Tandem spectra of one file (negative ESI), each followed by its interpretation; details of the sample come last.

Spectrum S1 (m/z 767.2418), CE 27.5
{"peakList": {"191.056": [100, "C7H11O6-"],"767.241": [28, "C35H43O19- precursor"],"179.035": [10, "C9H7O4-"],"353.088": [10, "C16H17O9-"],"135.045": [6, "C8H7O2-"]}}
ID: C35H43O19-; most likely C35H44O19 as [M-H]-. No structure assigned. Confidence 0.73.

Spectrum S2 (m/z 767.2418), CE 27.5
{"peakList": {"191.056": [100, "C7H11O6-"],"767.241": [28, "C35H43O19- precursor"],"179.035": [10, "C9H7O4-"],"353.088": [10, "C16H17O9-"],"135.045": [6, "C8H7O2-"]}}
ID: C35H43O19-; most likely C35H44O19 as [M-H]-. No structure assigned. Confidence 0.73.

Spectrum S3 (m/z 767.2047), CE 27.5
{"peakList": {"191.056": [100, "C7H11O6-"],"353.088": [24, "C16H17O9-"],"413.110": [12, "C18H21O11-"],"267.072": [6, "C9H15O9-"],"179.035": [4, "C9H7O4-"]}}
ID: Best ion formula, uncertain: C34H39O20-. Confidence 0.84.

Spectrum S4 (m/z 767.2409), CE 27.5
{"peakList": {"353.088": [100, "C16H17O9-"],"173.045": [97, "C7H9O5-"],"179.035": [70, "C9H7O4-"],"191.056": [50, "C7H11O6-"],"135.045": [38, "C8H7O2-"],"93.034": [8, "C6H5O-"],"155.035": [6, "C7H7O4-"],"137.024": [5, "C7H5O3-"]}}
ID: Best ion formula, uncertain: C35H43O19-. Confidence 0.83.

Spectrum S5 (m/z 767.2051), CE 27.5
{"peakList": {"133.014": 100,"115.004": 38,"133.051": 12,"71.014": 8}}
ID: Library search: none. No formula scored well. Low-mass fragments fit 115.004 C4H3O4-, 71.014 C3H3O2-.

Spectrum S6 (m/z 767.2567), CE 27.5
{"peakList": {"161.024": [100, "C9H5O3-"],"707.233": [35, "C37H39O14-"],"767.247": 29,"61.988": 25,"179.035": [17, "C9H7O4-"],"133.029": [14, "C8H5O2-"],"59.014": [13, "C2H3O2-"],"197.046": [7, "C9H9O5-"],"517.115": [4, "C28H21O10-"],"507.285": 4,"593.060": 4}}
ID: Best ion formula, uncertain: C39H43O16-. Confidence 0.67.

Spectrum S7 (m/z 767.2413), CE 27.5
{"peakList": {"59.014": [100, "C2H3O2-"],"561.198": [84, "C28H33O12-"],"101.024": [70, "C4H5O3-"],"73.029": [64, "C3H5O2-"],"71.014": [44, "C3H3O2-"],"113.024": [38, "C5H5O3-"],"89.024": [36, "C3H5O3-"],"501.176": [32, "C26H29O10-"],"339.124": [27, "C20H19O5-"],"161.045": [27, "C6H9O5-"],"294.090": [19, "C18H14O4-•"],"187.097": [19, "C9H15O4-"],"519.189": [19, "C26H31O11-"],"324.101": [17, "C19H16O5-•"]}}
ID: C35H43O19-; most likely C35H44O19 as [M-H]-. No structure assigned. Confidence 0.83.

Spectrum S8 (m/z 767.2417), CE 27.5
{"peakList": {"173.046": [100, "C7H9O5-"],"337.094": [43, "C16H17O8-"],"191.056": [23, "C7H11O6-"],"163.040": [20, "C9H7O3-"],"93.035": [14, "C6H5O-"],"367.104": [11, "C17H19O9-"],"119.050": [6, "C8H7O-"],"155.035": [6, "C7H7O4-"],"137.025": [4, "C7H5O3-"]}}
ID: Best ion formula, uncertain: C35H43O19-. Confidence 0.58.

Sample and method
Organism listed for the study: Coptis chinensis
Instrument: Q Exactive
Dataset: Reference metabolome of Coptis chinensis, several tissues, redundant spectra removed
